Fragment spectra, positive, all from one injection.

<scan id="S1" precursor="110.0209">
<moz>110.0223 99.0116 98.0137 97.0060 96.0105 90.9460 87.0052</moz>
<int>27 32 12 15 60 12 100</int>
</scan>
Reads as magnesium adduct ion (MgC2H4N3O+). This scan alone may not settle the call. Observed at 240 s.

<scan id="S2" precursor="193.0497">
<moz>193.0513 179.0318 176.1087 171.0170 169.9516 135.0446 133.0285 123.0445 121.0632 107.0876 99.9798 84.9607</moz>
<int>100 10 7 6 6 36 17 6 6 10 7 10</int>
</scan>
Ion formula probably C10H9O4+. Observed at 463 s.
Ranked candidates for C10H8O4 [M+H]+: 9H-[1,3]dioxolo[4,5-h]isochromen-6-ol, OC1=COCc2c1ccc1c2OCO1, p=6%; COCOc1cccc(=C=O)c1=C=O, p=4%; (3-oxo-1-benzofuran-2-yl) acetate, CC(=O)OC1Oc2ccccc2C1=O, p=3%; something else, p=87%
Fragment ions: 123.0445 C7H7O2+; 133.0285 C8H5O2+; 135.0446 C8H7O2+; 193.0513 C10H9O4+ precursor

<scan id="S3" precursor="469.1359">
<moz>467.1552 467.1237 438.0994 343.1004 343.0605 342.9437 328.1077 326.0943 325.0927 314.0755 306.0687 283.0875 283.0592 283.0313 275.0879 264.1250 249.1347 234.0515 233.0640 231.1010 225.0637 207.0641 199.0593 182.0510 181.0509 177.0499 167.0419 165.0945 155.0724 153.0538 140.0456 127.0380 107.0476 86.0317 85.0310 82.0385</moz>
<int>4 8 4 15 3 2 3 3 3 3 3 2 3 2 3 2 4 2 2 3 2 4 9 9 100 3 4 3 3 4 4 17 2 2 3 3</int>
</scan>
[M+H]+ of C21H24O12; a weak lead is COc1cc(C(=O)OCC2OC(Oc3cc(O)cc(O)c3)C(O)C(O)C2O)cc(OC)c1O or something close to it. Likely class: Tannins. Observed at 123 s.
Ranked candidates for C21H24O12 [M+H]+: COc1cc(C(=O)OCC2OC(Oc3cc(O)cc(O)c3)C(O)C(O)C2O)cc(OC)c1O, p=25%; COc1cc(C(=O)OCC2OC(Oc3c(C)occc3=O)C(O)C(O)C2O)cc(OC)c1O (in silico), p=4%; something else, p=71%
Fragment ions: 127.0380 C6H7O3+; 153.0538 C8H9O3+; 181.0509 C9H9O4+; 199.0593 C9H11O5+; 207.0641 C11H11O4+; 343.1004 C15H19O9+

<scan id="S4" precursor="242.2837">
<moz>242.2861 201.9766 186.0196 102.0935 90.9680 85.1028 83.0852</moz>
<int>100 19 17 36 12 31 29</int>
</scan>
Ion formula probably C16H36N+. Observed at 511 s.

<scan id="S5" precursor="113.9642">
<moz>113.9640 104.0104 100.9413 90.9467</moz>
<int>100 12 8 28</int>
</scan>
Reads as inorganic or metal-containing ion. This scan alone may not settle the call. Observed at 450 s.

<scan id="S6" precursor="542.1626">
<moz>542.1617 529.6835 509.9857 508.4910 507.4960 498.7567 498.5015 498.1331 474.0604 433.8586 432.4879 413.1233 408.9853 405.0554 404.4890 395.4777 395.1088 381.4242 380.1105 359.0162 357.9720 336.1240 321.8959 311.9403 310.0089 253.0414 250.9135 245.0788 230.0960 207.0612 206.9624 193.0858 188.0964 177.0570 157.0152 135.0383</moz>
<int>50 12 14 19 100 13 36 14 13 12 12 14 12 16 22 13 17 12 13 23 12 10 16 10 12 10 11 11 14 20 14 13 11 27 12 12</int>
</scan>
The ion is C25H29NNaO11+. This ion alone may not settle the call. Much of the strong signal is not assigned to this ion. Observed at 128 s.

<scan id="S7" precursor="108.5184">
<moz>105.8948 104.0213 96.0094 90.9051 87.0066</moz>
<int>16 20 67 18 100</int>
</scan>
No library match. No confident formula. Observed at 425 s.

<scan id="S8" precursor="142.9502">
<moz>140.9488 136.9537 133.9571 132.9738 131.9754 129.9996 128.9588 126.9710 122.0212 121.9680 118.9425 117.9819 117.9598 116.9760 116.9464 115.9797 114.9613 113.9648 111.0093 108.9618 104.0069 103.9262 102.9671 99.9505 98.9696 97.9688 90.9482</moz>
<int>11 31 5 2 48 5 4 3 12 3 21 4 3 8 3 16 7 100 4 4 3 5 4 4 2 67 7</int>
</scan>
Reads as inorganic or metal-containing ion. Observed at 901 s.

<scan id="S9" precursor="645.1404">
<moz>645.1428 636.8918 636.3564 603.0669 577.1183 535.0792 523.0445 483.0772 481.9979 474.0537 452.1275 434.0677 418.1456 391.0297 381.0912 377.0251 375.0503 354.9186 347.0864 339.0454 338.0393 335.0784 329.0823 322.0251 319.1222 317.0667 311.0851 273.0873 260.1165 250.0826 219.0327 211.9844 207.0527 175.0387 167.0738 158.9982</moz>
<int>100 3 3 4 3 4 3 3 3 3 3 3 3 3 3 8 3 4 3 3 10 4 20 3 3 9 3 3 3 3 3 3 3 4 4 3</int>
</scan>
Ion formula probably C28H30NaO16+. Observed at 179 s.
Fragment ions: 175.0387 C10H7O3+; 273.0873 C17H14NaO2+; 317.0667 C16H13O7+; 335.0784 C16H15O8+; 377.0251 C18H10NaO8+; 645.1428 C28H30NaO16+ precursor

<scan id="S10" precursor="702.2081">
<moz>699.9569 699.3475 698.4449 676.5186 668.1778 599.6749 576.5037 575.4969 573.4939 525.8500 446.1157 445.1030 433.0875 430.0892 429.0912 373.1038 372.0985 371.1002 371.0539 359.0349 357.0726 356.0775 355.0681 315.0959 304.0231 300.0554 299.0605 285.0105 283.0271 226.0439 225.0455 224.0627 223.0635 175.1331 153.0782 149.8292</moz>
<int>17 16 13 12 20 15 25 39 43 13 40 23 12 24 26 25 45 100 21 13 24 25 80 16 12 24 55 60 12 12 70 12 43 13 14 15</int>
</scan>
Reads as siloxane background ion. This scan alone may not settle the call. Observed at 716 s.

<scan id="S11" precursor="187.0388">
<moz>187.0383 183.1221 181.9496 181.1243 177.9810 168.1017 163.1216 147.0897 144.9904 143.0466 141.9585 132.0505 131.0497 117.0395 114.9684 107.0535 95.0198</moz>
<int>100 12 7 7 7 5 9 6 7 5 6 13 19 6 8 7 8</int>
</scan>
C11H7O3+; most likely C11H6O3 as [M+H]+. No structure assigned. Observed at 220 s.

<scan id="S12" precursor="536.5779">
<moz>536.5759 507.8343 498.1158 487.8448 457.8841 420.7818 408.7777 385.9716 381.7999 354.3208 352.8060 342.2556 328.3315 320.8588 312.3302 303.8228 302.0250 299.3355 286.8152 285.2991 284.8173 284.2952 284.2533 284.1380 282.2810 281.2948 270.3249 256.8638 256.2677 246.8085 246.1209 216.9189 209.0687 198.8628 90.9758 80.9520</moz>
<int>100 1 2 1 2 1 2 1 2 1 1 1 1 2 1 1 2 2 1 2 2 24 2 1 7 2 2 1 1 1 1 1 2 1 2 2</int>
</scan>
Ion formula probably C36H74NO+. Observed at 791 s.
Ranked candidates for C36H73NO [M+H]+: N-octadecyloctadecanamide, CCCCCCCCCCCCCCCCCCNC(=O)CCCCCCCCCCCCCCCCC, p=21%; 16-methyl-N-(16-methylheptadecyl)heptadecanamide, CC(C)CCCCCCCCCCCCCCCNC(=O)CCCCCCCCCCCCCCC(C)C, p=6%; something else, p=73%
Fragment ions: 282.2810 C18H36NO+; 284.2952 C18H38NO+; 536.5759 C36H74NO+ precursor

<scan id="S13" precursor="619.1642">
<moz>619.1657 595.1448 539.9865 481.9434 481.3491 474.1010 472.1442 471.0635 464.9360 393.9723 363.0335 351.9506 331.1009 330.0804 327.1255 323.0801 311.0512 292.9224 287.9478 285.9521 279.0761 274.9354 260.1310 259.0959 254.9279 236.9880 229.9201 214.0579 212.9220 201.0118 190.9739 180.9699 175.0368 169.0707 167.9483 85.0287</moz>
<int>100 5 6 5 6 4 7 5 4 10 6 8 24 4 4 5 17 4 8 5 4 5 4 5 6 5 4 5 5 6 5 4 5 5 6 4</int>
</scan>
Ion formula probably C27H32NaO15+. This scan alone may not settle the call. Observed at 106 s.
Fragment ions: 85.0287 C4H5O2+; 169.0707 C5H13O6+; 175.0368 C8H8NaO3+; 236.9880 C6H5O10+; 323.0801 C8H19O13+; 327.1255 C19H19O5+; 619.1657 C27H32NaO15+ precursor

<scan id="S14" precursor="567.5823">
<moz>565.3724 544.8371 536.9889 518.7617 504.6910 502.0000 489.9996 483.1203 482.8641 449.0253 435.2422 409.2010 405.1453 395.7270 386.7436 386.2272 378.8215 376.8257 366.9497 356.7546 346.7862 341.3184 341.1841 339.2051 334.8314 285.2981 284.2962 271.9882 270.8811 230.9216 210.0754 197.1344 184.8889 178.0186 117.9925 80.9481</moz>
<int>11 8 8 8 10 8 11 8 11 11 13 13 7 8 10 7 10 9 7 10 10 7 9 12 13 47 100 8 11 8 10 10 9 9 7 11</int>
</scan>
Ion formula probably C36H75N2O2+. Much of the strong signal is not assigned to this ion. Observed at 617 s.

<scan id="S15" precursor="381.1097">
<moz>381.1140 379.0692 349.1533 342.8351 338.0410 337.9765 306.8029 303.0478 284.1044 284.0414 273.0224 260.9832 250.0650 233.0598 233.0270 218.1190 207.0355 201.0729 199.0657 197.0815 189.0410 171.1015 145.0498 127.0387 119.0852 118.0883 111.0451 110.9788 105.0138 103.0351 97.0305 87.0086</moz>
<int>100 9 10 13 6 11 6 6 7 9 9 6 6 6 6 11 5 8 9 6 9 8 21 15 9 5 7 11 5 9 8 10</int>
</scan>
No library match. No confident formula. By mass alone: 111.0451 C6H7O2+, 87.0086 C3H3O3+. Observed at 96 s.

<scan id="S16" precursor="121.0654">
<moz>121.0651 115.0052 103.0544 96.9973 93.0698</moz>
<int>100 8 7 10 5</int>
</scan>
Ion formula probably C8H9O+. Observed at 30 s.

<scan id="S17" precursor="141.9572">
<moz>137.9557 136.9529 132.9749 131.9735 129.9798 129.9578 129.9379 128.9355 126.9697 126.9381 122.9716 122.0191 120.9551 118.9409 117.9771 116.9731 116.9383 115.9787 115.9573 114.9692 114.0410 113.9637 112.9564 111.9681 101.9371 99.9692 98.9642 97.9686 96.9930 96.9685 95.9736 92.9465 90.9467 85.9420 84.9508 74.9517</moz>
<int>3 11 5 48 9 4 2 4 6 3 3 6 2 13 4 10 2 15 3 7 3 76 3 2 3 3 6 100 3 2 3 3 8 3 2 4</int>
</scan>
Reads as inorganic or metal-containing ion. Observed at 901 s.

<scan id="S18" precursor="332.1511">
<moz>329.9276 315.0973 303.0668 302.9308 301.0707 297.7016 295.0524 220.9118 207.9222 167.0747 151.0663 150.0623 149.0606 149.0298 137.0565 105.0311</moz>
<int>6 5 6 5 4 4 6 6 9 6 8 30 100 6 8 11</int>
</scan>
Ion formula probably C18H22NO5+. This scan alone may not settle the call. Observed at 229 s.
Fragment ions: 149.0606 C9H9O2+

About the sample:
Species: Citrus sinensis
Instrument: maXis 4G
Preparation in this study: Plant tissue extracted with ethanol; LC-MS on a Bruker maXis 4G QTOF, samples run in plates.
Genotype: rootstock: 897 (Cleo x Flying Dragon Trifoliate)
Hlb disease rating: 1
Material: Budwood
Strain: Ruby Red
Health: Survivor
Title: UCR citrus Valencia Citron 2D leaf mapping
